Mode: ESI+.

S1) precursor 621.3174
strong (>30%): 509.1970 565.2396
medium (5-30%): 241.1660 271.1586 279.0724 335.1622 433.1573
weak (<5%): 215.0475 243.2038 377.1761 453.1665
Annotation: The ion is C33H51O7P2+. A better scan would help confirm this. Much of the strong signal is not assigned to this ion. tR 1683 s.

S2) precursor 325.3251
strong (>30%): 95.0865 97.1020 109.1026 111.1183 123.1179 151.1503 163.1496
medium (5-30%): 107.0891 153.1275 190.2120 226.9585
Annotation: Small ions: 151.1503 C11H19+, 111.1183 C8H15+, 109.1026 C8H13+, 97.1020 C7H13+. Formula: undetermined. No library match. tR 1683 s.

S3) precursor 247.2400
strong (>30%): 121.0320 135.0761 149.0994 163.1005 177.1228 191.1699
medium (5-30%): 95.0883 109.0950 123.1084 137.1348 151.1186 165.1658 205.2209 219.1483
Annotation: Formula: undetermined. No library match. tR 1696 s.

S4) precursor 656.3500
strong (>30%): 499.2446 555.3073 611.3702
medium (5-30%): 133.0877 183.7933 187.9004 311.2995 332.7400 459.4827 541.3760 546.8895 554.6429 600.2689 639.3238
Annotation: Formula candidates: C37H54NO5S2+ (score 0.08, explains 56%). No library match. tR 1700 s.

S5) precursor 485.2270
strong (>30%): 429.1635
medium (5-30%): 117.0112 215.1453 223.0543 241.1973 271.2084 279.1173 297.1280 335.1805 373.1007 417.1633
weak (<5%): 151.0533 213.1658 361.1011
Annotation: Mass differences fit C4H8 to 429.1635. Formula candidates: C32H34ClO2+ (score 0.08, explains 98%). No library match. tR 1701 s.

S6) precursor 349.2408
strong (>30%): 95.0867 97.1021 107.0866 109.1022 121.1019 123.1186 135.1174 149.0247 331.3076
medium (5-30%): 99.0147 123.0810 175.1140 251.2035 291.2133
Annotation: Formula candidates: C21H33O4+ (score 0.60, explains 73%). Top candidate: [M+H]+ of C21H32O4. If C21H33O4+: fragment formulas: 251.2035 C16H27O2+, 175.1140 C12H15O+, 149.0247 C8H5O3+, 135.1174 C10H15+, 123.1186 C9H15+, 123.0810 C8H11O+, 121.1019 C9H13+, 109.1022 C8H13+, 107.0866 C8H11+, 97.1021 C7H13+, 95.0867 C7H11+. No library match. tR 1712 s.

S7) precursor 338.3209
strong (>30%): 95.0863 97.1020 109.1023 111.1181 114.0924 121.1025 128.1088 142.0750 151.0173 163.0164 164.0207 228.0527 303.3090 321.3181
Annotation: Small ions: 111.1181 C8H15+, 97.1020 C7H13+. Formula: undetermined. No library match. tR 1715 s.

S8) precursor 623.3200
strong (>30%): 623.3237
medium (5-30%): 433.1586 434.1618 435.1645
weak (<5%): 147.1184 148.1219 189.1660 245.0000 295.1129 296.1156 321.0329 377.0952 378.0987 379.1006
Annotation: Best ion formula, uncertain: C33H51O7P2+. The selected precursor is its M+2 isotope peak. tR 1729 s.

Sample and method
Sample origin: Mus musculus
Mass spectrometer: LTQ Orbitrap Velos
Preparation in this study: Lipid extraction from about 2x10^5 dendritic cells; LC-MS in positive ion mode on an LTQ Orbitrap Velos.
Run details: material: dendritic cells; method: lipidomics, positive mode, LTQ Orbitrap Velos; treatment: mock inoculum; time: 8 h
Project: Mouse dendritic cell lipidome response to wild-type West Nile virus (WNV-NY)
Tags: omics, proteomics, West Nile virus
